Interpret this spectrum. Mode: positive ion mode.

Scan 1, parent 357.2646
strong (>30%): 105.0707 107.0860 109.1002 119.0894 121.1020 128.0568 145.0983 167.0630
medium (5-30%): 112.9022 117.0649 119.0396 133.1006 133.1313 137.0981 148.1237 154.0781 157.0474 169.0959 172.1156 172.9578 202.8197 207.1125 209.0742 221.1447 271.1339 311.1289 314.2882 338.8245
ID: Best ion formula, uncertain: C20H37O5+. Much of the strong signal is not assigned to this ion. tR 1884 s.

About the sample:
Listed for the study as a whole: mouse, rat, dog, Homo sapiens
MS platform: 6530 QTOF
Material: liver microsomes
Time: 4 hours
Project: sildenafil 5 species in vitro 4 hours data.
